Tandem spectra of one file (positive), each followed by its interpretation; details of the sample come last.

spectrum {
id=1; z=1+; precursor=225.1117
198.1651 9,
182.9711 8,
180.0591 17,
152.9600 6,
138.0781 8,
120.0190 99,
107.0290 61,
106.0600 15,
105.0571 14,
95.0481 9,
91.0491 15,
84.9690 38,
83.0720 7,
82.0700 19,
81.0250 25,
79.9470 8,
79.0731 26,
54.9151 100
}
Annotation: Tentative composition C12H17O4+. This scan alone may not settle the call. Some main peaks are unassigned, so the spectrum may be mixed. tR 26.1 min.

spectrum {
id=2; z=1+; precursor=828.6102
771.5320 11,
647.5380 30,
625.5051 4,
186.0891 5 = C5H17NO4P+,
185.0551 20,
184.0811 100 = C5H14NO6+,
146.9301 5
}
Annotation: A weak lead: PC 38:3;O, C46H86NO9P, [M+H]+. This ion alone may not settle the call. tR 26.1 min.

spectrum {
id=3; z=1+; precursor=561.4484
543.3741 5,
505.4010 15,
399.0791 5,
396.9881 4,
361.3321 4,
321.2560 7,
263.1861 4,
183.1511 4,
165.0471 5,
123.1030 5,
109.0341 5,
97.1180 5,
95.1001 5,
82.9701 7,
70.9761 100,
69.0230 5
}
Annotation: Tentative composition C33H62NaO5+. This ion alone may not settle the call. tR 26.1 min.

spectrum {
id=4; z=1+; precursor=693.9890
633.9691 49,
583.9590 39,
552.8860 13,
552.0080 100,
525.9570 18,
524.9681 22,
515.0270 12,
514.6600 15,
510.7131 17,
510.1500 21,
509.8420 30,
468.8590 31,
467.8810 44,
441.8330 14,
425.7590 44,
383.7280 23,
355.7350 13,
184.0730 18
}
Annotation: Likely inorganic or metal-containing ion. tR 26.1 min.

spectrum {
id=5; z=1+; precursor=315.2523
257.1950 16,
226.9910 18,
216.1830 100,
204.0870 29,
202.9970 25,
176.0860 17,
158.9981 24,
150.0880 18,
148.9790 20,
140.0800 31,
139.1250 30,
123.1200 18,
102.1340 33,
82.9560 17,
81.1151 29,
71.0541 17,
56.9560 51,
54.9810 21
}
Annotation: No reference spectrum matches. No formula scored well. tR 26.1 min.

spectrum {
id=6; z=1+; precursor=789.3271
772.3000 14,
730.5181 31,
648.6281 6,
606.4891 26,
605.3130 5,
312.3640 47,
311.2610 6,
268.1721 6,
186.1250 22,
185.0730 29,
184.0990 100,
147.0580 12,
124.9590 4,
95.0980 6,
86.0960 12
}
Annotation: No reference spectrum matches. No formula scored well. Neutral losses: NH3 to 772.3000. tR 26.1 min.

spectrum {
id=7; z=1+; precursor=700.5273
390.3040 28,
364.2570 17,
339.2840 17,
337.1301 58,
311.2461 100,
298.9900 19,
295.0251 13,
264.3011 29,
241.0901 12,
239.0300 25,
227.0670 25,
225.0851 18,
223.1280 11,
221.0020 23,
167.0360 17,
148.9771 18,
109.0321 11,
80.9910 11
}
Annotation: Tentative composition C39H75NO7P+. tR 26.1 min.

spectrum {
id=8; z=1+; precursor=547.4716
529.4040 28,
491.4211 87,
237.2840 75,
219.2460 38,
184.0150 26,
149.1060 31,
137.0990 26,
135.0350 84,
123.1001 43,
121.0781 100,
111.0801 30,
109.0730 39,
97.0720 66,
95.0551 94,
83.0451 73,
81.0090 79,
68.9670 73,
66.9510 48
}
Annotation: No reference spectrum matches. No formula scored well. tR 26.1 min.

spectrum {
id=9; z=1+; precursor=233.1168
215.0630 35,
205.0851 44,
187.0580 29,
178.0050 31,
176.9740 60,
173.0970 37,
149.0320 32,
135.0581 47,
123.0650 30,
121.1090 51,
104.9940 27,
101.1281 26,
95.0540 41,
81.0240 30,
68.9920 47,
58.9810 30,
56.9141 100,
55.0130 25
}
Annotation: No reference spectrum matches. No formula scored well. Neutral losses: C2H4 to 205.0851. tR 26.1 min.

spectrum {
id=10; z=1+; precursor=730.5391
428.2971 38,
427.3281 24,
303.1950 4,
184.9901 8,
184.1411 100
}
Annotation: Ion formula C40H77NO8P+; adduct and structure open. This scan alone may not settle the call. Some main peaks are unassigned, so the spectrum may be mixed. tR 26.1 min.

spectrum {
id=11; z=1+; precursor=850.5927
791.6050 36,
667.6230 100 = C42H83O5+,
645.5270 7,
333.3361 6,
184.0860 12,
146.9570 22,
86.0891 15
}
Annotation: A weak lead: PC 38:3;O, C46H86NO9P, [M+Na]+. This scan alone may not settle the call. tR 26.1 min.

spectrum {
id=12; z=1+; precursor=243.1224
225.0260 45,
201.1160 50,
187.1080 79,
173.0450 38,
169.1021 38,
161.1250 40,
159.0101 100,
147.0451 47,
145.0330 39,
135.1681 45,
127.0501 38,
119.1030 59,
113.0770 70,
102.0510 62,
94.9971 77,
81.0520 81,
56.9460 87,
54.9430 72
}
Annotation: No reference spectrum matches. No formula scored well. tR 26.1 min.

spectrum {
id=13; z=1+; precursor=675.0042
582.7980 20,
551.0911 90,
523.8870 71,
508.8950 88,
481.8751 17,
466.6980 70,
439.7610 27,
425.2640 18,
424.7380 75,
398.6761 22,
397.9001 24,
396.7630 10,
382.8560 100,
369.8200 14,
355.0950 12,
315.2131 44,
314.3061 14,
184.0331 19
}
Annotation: Likely inorganic or metal-containing ion. tR 26.2 min.

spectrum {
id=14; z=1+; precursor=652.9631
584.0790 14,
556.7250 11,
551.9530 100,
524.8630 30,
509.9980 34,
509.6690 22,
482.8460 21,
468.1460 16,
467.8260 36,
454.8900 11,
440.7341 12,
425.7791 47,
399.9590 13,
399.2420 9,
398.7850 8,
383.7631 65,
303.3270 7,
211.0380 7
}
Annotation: Likely inorganic or metal-containing ion. tR 26.2 min.

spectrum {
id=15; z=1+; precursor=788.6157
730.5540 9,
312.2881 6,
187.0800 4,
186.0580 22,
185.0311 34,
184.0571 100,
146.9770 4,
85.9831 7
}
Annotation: Tentative composition C44H87NO8P+. tR 26.2 min.

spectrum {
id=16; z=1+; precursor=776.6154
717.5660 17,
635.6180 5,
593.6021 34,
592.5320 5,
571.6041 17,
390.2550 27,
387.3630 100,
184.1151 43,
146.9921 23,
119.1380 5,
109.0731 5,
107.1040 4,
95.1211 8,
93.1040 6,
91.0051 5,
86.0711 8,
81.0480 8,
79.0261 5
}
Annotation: Tentative composition C43H87NO8P+. tR 26.2 min.

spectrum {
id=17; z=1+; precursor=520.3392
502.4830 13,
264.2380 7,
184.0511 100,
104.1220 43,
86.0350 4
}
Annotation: Tentative composition C26H51NO7P+. This scan alone may not settle the call. tR 26.2 min.

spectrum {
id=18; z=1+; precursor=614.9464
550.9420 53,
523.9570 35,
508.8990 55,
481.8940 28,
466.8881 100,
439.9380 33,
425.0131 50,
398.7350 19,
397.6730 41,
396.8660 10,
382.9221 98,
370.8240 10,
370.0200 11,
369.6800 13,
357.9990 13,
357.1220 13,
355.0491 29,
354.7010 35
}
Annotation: Likely inorganic or metal-containing ion. tR 26.2 min.

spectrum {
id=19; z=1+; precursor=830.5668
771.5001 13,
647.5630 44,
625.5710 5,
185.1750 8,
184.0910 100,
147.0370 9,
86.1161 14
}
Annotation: Tentative composition C46H82NNaO8P+. Some main peaks are unassigned, so the spectrum may be mixed. tR 26.2 min.

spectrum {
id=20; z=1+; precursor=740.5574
681.5820 4,
599.5720 16 = C39H76NaO2+,
313.3120 7,
185.9801 12 = C2H5NO7P+,
184.9950 29,
184.0491 100,
124.9580 4,
86.0940 6
}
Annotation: Probably PC O-32:1, C40H80NO7P, as [M+Na]+. This ion alone may not settle the call. tR 26.2 min.

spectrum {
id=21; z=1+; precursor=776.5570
761.3511 14,
719.5491 5,
637.5920 22 = C44H77O2+,
637.2540 6,
595.4880 21,
573.5610 9 = C39H73O2+,
522.3461 5,
389.3000 5,
388.2890 6,
387.4520 5,
355.9700 5,
185.0440 5,
184.0721 100 = C5H15NO4P+,
146.9061 9,
86.0381 6,
82.9440 5,
81.0481 8,
68.9180 8
}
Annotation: Ion formula C45H79NO7P+; adduct and structure open. Likely class: Glycerophospholipids. This scan alone may not settle the call. tR 26.2 min.

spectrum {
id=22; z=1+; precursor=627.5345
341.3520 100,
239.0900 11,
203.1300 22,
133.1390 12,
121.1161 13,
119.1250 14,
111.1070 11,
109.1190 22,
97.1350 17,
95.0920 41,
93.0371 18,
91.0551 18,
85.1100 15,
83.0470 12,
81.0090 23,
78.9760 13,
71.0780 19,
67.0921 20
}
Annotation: Tentative composition C39H72NaO4+. This ion alone may not settle the call. Some main peaks are unassigned, so the spectrum may be mixed. tR 26.3 min.

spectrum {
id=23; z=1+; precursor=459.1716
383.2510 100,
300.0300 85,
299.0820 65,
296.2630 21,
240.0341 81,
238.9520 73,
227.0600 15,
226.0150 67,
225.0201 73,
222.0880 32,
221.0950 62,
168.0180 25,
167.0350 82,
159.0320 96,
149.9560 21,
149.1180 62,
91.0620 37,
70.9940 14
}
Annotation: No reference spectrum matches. No formula scored well. tR 26.3 min.

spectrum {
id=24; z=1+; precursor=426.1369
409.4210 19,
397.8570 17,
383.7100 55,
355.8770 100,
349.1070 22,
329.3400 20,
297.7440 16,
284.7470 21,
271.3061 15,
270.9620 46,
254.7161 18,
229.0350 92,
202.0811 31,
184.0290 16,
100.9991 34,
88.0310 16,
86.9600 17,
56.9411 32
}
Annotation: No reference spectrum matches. No formula scored well. tR 26.3 min.

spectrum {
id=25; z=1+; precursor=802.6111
743.4410 6,
619.4581 15,
478.3141 6,
187.1181 6,
186.1470 25,
185.1001 39,
184.1120 100 = C13H14N+,
86.0920 14
}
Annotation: A weak lead: PC O-40:6, C48H86NO7P, [M+H-H2O]+. tR 26.3 min.

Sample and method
Species: Homo sapiens
Acquired on: Orbitrap Eclipse
Study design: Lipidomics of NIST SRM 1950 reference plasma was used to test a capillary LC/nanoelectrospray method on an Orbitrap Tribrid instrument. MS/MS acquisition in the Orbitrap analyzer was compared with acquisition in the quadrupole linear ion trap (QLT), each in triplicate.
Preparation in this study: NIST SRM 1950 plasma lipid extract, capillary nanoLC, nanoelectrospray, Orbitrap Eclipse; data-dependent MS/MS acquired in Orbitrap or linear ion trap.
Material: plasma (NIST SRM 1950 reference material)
Method: MS/MS in quadrupole linear ion trap
Data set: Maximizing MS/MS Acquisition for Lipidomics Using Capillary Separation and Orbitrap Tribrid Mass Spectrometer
